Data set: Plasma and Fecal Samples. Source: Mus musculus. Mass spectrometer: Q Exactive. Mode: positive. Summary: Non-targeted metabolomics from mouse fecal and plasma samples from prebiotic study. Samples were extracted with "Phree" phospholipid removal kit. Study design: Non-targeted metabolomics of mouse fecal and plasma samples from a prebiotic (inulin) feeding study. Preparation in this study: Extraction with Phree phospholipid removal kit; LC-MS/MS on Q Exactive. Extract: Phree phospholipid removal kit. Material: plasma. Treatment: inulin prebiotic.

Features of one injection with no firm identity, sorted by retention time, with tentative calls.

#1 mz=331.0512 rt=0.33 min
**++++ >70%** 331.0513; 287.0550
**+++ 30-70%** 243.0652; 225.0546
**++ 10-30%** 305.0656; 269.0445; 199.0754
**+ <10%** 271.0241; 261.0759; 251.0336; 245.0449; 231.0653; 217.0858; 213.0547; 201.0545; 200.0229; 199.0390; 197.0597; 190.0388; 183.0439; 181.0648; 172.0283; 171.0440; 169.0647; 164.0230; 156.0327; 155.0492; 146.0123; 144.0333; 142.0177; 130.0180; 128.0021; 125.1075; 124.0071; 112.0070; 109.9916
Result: Reads as calcium adduct ion (CaC15H15O6+). Estimated probability 0.77.

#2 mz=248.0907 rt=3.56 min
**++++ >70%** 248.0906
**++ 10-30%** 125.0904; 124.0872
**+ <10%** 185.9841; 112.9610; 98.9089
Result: Ion formula C12H11N5Na+; adduct and structure open. This ion alone may not settle the call.

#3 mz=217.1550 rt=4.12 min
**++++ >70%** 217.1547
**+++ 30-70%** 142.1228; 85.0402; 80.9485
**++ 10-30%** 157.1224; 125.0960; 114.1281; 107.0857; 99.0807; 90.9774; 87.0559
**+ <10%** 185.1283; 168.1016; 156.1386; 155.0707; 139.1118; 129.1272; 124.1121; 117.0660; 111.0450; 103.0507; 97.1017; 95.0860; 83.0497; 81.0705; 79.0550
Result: Neutral losses: CH4O to 185.1283, C2H5NO2 to 142.1228. Fragment formulas: 142.1228 C8H16NO+, 114.1281 C7H16N+, 85.0402 C3H5N2O+. Best ion formula, uncertain: C10H21N2O3+. Estimated probability 0.79.

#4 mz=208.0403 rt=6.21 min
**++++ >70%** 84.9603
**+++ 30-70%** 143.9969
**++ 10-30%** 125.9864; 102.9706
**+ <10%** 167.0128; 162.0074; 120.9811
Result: Reads as calcium adduct ion (CaC7H10N3O2+). Estimated probability 0.80.

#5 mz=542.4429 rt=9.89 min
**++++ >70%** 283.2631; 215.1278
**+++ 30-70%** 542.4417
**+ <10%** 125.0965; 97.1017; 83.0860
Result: Best ion formula, uncertain: C31H60NO6+. Estimated probability 0.67.
Structure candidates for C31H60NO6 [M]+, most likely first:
- 0.15 CCCCCCCCCCCCCCCC(=O)OCC[N+](C)(C)CCOC(=O)CCCCCCCC(=O)O (in silico)
- 0.85 something else

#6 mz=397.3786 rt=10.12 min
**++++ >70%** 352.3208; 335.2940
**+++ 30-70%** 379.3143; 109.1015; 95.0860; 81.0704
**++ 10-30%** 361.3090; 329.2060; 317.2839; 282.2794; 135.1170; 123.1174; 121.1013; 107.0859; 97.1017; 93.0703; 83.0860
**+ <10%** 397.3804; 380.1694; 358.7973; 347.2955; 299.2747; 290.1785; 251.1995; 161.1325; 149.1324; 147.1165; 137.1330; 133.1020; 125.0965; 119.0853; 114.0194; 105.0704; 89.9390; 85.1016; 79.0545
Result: Neutral losses: C2H7N to 352.3208. Fragments with one fitting formula: 123.1174 C9H15+, 121.1013 C9H13+, 109.1015 C8H13+, 95.0860 C7H11+, 81.0704 C6H9+. No formula scored well. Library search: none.

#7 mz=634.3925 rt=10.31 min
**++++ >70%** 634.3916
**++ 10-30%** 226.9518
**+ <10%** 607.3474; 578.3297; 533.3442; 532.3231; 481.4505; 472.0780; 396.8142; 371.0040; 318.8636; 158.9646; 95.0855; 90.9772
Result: Neutral losses: C4H8 to 578.3297. Best ion formula, uncertain: C33H57NNaO9+.

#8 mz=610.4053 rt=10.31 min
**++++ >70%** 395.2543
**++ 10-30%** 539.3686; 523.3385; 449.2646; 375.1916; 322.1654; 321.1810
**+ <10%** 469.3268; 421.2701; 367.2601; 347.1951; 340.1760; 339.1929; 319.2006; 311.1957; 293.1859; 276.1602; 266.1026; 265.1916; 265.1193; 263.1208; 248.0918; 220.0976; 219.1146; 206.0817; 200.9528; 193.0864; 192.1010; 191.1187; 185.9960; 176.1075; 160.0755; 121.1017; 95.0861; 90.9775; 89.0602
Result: Ranked ion formulas (unconfirmed): C32H56N3O8+, score 0.15. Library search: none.

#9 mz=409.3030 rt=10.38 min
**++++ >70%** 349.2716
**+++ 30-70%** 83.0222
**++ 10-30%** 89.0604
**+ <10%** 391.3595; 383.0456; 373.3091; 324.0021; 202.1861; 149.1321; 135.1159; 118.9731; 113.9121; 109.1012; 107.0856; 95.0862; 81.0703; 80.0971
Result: Fragments with one fitting formula: 109.1012 C8H13+, 107.0856 C8H11+, 95.0862 C7H11+, 89.0604 C4H9O2+. No formula scored well. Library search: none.

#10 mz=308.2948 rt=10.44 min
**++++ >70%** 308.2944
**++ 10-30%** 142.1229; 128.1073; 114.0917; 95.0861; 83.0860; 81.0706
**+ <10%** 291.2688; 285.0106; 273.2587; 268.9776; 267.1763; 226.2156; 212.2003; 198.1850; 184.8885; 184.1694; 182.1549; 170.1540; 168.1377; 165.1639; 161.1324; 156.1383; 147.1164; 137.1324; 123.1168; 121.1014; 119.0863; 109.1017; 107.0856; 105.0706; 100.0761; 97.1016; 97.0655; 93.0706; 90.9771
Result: Neutral losses: NH3 to 291.2688, H2O + NH3 to 273.2587. Ion C20H38NO+, likely [M+H]+ of C20H37NO; structure open. Estimated probability 0.75.

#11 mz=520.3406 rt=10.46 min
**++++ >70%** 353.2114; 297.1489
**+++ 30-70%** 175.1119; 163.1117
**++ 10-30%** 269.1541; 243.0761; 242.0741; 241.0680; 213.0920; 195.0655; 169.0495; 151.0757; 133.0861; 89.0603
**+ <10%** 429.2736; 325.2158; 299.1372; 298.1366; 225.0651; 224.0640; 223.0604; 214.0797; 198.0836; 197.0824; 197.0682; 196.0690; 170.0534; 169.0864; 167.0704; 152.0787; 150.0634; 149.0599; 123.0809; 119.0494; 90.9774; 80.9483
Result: Ion C33H46NO4+, likely [M+NH4]+ of C33H42O4; structure open. This scan alone may not settle the call. Estimated probability 0.74.

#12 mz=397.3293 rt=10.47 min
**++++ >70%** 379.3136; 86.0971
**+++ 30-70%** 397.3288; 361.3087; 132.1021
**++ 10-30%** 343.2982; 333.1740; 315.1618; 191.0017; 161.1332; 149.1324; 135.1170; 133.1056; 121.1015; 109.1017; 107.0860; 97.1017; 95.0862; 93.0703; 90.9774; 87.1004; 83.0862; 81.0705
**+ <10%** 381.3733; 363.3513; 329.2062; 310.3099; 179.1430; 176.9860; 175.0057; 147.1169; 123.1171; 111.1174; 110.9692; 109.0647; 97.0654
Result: Neutral losses: 2 H2O to 361.3087, 3 H2O to 343.2982. Fragments with one fitting formula: 135.1170 C10H15+, 132.1021 C6H14NO2+, 121.1015 C9H13+, 95.0862 C7H11+, 86.0971 C5H12N+. Commonly read as 86.0971 (leucine or isoleucine immonium), though other structures fit. No formula scored well. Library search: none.

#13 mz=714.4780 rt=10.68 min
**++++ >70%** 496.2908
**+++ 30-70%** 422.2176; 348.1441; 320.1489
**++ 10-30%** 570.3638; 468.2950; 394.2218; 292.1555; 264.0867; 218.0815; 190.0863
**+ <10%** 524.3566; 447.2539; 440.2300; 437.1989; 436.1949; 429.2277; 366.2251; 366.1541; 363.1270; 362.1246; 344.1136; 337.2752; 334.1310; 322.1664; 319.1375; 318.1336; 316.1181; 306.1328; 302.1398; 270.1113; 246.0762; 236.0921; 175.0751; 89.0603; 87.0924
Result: Ranked ion formulas (unconfirmed): C38H68NO11+, score 0.63. Under C38H68NO11+: assigned ions: 496.2908 C26H42NO8+, 320.1489 C17H22NO5+. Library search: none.

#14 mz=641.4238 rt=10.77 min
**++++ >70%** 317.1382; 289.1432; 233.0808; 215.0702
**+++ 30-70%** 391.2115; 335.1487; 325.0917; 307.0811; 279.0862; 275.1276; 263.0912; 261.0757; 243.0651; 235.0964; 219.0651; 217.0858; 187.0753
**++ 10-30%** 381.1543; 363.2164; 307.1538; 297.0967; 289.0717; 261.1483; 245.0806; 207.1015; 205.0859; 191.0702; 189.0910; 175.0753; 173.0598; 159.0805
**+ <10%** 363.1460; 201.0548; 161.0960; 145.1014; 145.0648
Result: Fragments with one fitting formula: 145.1014 C11H13+. No formula scored well. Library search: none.

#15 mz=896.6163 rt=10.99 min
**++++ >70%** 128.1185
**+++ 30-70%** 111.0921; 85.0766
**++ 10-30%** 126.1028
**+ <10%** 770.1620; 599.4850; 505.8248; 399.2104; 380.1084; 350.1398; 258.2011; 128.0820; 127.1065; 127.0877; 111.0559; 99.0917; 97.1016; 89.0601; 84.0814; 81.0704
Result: Fragments with one fitting formula: 128.1185 C6H14N3+, 128.0820 C5H10N3O+, 126.1028 C6H12N3+, 111.0921 C6H11N2+, 85.0766 C4H9N2+. No formula scored well. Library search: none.
